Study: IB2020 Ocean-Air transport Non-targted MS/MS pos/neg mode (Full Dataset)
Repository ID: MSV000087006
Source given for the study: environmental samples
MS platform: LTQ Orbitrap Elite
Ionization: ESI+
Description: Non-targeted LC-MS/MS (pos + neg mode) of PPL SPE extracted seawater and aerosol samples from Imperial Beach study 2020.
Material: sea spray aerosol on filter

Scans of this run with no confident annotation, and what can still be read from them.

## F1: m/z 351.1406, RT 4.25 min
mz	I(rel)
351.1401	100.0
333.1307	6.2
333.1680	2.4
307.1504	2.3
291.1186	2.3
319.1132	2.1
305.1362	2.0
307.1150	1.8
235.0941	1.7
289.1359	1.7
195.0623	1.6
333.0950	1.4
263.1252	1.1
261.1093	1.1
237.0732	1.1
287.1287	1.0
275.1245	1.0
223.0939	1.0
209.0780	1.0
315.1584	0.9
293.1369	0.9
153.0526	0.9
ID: C16H24NaO7+; most likely C16H24O7 as [M+Na]+. No structure assigned. (p = 0.76).
Peaks: 351.1401 C16H24NaO7+ precursor; 319.1132 C15H20NaO6+ (loss of CH4O); 307.1504 C15H24NaO5+ (loss of CO2); 293.1369 C16H21O5+ (loss of H3NaO2); 291.1186 C14H20NaO5+ (loss of C2H4O2); 275.1245 C14H20NaO4+ (loss of C2H4O3); 263.1252 C13H20NaO4+ (loss of C3H4O3); 261.1093 C13H18NaO4+ (loss of C3H6O3); 237.0732 C10H14NaO5+; 223.0939 C10H16NaO4+; 209.0780 C9H14NaO4+; 195.0623 C8H12NaO4+

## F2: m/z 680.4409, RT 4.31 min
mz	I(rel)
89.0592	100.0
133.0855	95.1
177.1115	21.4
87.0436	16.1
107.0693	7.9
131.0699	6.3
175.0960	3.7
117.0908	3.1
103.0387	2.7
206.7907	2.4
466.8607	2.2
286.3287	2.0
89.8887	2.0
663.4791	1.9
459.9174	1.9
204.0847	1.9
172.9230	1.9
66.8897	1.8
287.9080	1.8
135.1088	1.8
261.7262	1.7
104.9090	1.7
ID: C30H66NO15+; most likely C30H62O15 as [M+NH4]+. No structure assigned. Class: Organooxygen compounds. (p = 0.87).
Chance of each structure for C30H62O15 [M+NH4]+: CCOCCOCCOCCOCCOCCOCCOCCOCCOCCOCCOCCOCCOCCOCCO, p=43%; OCCOCCOCCOCCOCCOCCOCCCCOCCOCCOCCOCCOCCOCCOCCO, p=17%; not listed, p=40%
Peaks: 177.1115 C8H17O4+; 133.0855 C6H13O3+; 131.0699 C6H11O3+; 107.0693 C4H11O3+; 89.0592 C4H9O2+; 87.0436 C4H7O2+

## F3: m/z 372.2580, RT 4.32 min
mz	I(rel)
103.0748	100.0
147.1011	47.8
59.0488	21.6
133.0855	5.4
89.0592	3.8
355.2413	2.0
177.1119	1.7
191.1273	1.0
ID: [M+NH4]+ of C16H34O8, probably COCCOCCOCCOCCOCCOCCOCCOC. (p = 0.79).
Chance of each structure for C16H34O8 [M+NH4]+: COCCOCCOCCOCCOCCOCCOCCOC, p=79%; not listed, p=21%
Peaks: 147.1011 C7H15O3+ (*CCOCCOCCOC); 133.0855 C6H13O3+ (*COCCOCCOC); 103.0748 C5H11O2+ (*CCOCCOC); 59.0488 C3H7O+

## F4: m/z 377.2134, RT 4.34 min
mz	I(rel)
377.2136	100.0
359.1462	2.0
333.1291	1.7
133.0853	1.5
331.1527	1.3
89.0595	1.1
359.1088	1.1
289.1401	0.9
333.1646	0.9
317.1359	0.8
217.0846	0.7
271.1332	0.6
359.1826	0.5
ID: Ion formula C16H34NaO8+; adduct and structure open. This ion alone may not settle the call.

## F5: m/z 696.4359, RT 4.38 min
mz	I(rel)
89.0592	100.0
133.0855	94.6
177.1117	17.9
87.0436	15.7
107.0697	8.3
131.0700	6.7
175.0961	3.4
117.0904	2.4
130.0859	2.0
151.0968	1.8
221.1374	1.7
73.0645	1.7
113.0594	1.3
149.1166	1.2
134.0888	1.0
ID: [M+NH4]+ of C30H62O16, probably HO-PEG15-OH, OCCOCCOCCOCCOCCOCCOCCOCCOCCOCCOCCOCCOCCOCCOCCO. Class: Organooxygen compounds. (p = 0.89).
Chance of each structure for C30H62O16 [M+NH4]+: HO-PEG15-OH, OCCOCCOCCOCCOCCOCCOCCOCCOCCOCCOCCOCCOCCOCCOCCO, p=89%; not listed, p=11%
Peaks: 177.1117 C8H17O4+ (*CCOCCOCCOCCO); 133.0855 C6H13O3+ (*CCOCCOCCO); 131.0700 C6H11O3+; 107.0697 C4H11O3+ (*OCCOCCO); 89.0592 C4H9O2+ (*CCOCCO); 87.0436 C4H7O2+

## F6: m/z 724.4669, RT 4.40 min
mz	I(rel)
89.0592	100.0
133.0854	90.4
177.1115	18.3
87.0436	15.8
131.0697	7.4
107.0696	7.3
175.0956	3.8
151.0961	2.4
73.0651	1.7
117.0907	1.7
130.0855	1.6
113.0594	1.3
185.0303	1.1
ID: Best ion formula, uncertain: C32H70NO16+. (p = 0.59).
Chance of each structure for C32H66O16 [M+NH4]+: OCCOCCOCCOCCOCCOCCOCCOCCCCOCCOCCOCCOCCOCCOCCOCCO (in silico), p=11%; CCOCCOCCOCCOCCOCCOCCOCCOCCOCCOCCOCCOCCOCCOCCOCCO, p=4%; not listed, p=85%
Peaks: 177.1115 C8H17O4+; 133.0854 C6H13O3+; 131.0697 C6H11O3+; 107.0696 C4H11O3+; 89.0592 C4H9O2+; 87.0436 C4H7O2+

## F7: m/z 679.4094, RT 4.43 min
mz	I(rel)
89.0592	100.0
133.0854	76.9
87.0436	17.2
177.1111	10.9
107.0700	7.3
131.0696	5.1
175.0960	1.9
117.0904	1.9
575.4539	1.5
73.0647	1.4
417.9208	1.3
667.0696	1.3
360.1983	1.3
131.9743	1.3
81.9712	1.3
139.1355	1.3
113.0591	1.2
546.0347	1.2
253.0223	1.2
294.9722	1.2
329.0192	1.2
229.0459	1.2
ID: [M+H]+ of C30H62O16, probably HO-PEG15-OH, OCCOCCOCCOCCOCCOCCOCCOCCOCCOCCOCCOCCOCCOCCOCCO. Class: Organooxygen compounds. (p = 0.86).
Chance of each structure for C30H62O16 [M+H]+: HO-PEG15-OH, OCCOCCOCCOCCOCCOCCOCCOCCOCCOCCOCCOCCOCCOCCOCCO, p=86%; not listed, p=14%
Peaks: 177.1111 C8H17O4+ (*CCOCCOCCOCCO); 133.0854 C6H13O3+ (*CCOCCOCCO); 131.0696 C6H11O3+; 107.0700 C4H11O3+ (*OCCOCCO); 89.0592 C4H9O2+ (*CCOCCO); 87.0436 C4H7O2+

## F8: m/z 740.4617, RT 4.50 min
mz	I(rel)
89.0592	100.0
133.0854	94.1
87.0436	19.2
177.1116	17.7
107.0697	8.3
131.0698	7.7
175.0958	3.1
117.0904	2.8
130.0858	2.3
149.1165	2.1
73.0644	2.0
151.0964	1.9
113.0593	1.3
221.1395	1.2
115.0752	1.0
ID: [M+NH4]+ of C32H66O17, probably HO-PEG16-OH, OCCOCCOCCOCCOCCOCCOCCOCCOCCOCCOCCOCCOCCOCCOCCOCCO. Class: Organooxygen compounds. (p = 0.84).
Chance of each structure for C32H66O17 [M+NH4]+: HO-PEG16-OH, OCCOCCOCCOCCOCCOCCOCCOCCOCCOCCOCCOCCOCCOCCOCCOCCO, p=84%; not listed, p=16%
Peaks: 177.1116 C8H17O4+ (*CCOCCOCCOCCO); 133.0854 C6H13O3+ (*CCOCCOCCO); 131.0698 C6H11O3+; 107.0697 C4H11O3+ (*OCCOCCO); 89.0592 C4H9O2+ (*CCOCCO); 87.0436 C4H7O2+

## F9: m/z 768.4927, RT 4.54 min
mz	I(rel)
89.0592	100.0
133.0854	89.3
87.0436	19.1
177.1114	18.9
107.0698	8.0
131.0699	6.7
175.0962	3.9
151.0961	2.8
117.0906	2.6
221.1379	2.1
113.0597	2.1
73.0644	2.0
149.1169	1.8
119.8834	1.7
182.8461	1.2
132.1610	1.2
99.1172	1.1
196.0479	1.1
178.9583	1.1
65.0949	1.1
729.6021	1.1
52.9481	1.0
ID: C34H74NO17+; most likely C34H70O17 as [M+NH4]+. No structure assigned. Class: Organooxygen compounds. (p = 0.90).
Chance of each structure for C34H70O17 [M+NH4]+: CCC(CO)(COCCOCCOCCOCCOCCOCCOCCO)COCCOCCOCCOCCOCCOCCOCCO (in silico), p=7%; CCC(COCCOCCOCCOCCO)(COCCOCCOCCOCCOCCO)COCCOCCOCCOCCOCCO (in silico), p=4%; not listed, p=89%
Peaks: 177.1114 C8H17O4+; 133.0854 C6H13O3+; 131.0699 C6H11O3+; 107.0698 C4H11O3+; 89.0592 C4H9O2+; 87.0436 C4H7O2+

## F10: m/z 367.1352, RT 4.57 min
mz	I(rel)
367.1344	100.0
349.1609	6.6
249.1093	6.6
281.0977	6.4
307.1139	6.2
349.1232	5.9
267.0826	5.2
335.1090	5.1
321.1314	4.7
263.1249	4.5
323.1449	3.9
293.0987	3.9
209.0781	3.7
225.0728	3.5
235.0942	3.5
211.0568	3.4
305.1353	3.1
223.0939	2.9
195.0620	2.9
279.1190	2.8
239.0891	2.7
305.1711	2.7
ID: C16H24NaO8+; most likely C16H24O8 as [M+Na]+. No structure assigned. (p = 0.88).
Peaks: 367.1344 C16H24NaO8+ precursor; 335.1090 C15H20NaO7+ (loss of CH4O); 323.1449 C15H24NaO6+ (loss of CO2); 307.1139 C14H20NaO6+ (loss of C2H4O2); 305.1353 C15H22NaO5+ (loss of CH2O3); 293.0987 C13H18NaO6+ (loss of C3H6O2); 281.0977 C12H18NaO6+ (loss of C4H6O2); 279.1190 C13H20NaO5+ (loss of C3H4O3); 267.0826 C11H16NaO6+; 263.1249 C13H20NaO4+; 249.1093 C12H18NaO4+; 225.0728 C9H14NaO5+; 223.0939 C10H16NaO4+; 211.0568 C8H12NaO5+; 209.0781 C9H14NaO4+; 195.0620 C8H12NaO4+

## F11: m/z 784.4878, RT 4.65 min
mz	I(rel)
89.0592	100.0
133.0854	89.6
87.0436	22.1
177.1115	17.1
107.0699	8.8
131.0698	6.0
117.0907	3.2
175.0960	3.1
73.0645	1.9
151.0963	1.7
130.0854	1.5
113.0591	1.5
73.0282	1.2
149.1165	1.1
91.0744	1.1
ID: [M+NH4]+ of C34H70O18, probably HO-PEG17-OH, OCCOCCOCCOCCOCCOCCOCCOCCOCCOCCOCCOCCOCCOCCOCCOCCOCCO. Class: Organooxygen compounds. (p = 0.87).
Chance of each structure for C34H70O18 [M+NH4]+: HO-PEG17-OH, OCCOCCOCCOCCOCCOCCOCCOCCOCCOCCOCCOCCOCCOCCOCCOCCOCCO, p=87%; not listed, p=13%
Peaks: 177.1115 C8H17O4+ (*CCOCCOCCOCCO); 133.0854 C6H13O3+ (*CCOCCOCCO); 131.0698 C6H11O3+; 107.0699 C4H11O3+ (*OCCOCCO); 89.0592 C4H9O2+ (*CCOCCO); 87.0436 C4H7O2+

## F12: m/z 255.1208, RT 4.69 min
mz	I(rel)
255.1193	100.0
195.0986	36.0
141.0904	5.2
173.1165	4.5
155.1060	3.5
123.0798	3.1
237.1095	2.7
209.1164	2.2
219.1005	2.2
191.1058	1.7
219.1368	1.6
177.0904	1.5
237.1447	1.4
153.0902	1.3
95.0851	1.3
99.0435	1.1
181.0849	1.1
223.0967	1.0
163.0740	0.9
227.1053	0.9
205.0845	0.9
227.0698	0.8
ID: Best ion formula, uncertain: C11H20NaO5+. (p = 0.69).
Peaks: 255.1193 C11H20NaO5+ precursor; 237.1095 C11H18NaO4+ (loss of H2O); 195.0986 C9H16NaO3+ (loss of C2H4O2); 177.0904 C11H13O2+ (loss of H7NaO3); 173.1165 C9H17O3+ (loss of C2H3NaO2); 155.1060 C9H15O2+; 141.0904 C8H13O2+; 123.0798 C8H11O+

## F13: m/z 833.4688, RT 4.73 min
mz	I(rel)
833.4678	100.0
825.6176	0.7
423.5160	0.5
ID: Best ion formula, uncertain: C36H74NaO19+. This ion alone may not settle the call.

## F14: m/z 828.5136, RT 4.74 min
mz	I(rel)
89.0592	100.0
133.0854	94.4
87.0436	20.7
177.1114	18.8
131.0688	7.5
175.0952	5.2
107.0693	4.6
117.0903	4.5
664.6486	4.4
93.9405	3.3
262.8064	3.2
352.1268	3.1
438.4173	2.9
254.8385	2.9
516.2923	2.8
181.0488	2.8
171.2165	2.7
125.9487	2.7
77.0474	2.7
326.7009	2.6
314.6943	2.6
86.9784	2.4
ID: [M+NH4]+ of C36H74O19; best candidate, uncertain: OCCOCCOCCOCCOCCOCCOCCOCCOCCOCCOCCOCCOCCOCCOCCOCCOCCOCCO. Class: Organooxygen compounds. (p = 0.69).
Chance of each structure for C36H74O19 [M+NH4]+: OCCOCCOCCOCCOCCOCCOCCOCCOCCOCCOCCOCCOCCOCCOCCOCCOCCOCCO, p=69%; not listed, p=31%
Peaks: 177.1114 C8H17O4+; 175.0952 C8H15O4+; 133.0854 C6H13O3+; 131.0688 C6H11O3+; 117.0903 C6H13O2+; 107.0693 C4H11O3+; 89.0592 C4H9O2+; 87.0436 C4H7O2+

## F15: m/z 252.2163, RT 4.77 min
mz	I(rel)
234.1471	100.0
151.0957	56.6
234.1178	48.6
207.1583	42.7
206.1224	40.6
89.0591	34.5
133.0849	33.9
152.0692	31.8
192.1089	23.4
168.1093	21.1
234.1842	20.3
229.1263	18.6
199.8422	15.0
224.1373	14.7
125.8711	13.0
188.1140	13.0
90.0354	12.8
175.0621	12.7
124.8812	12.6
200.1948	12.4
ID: Best ion formula, uncertain: C12H30NO4+.
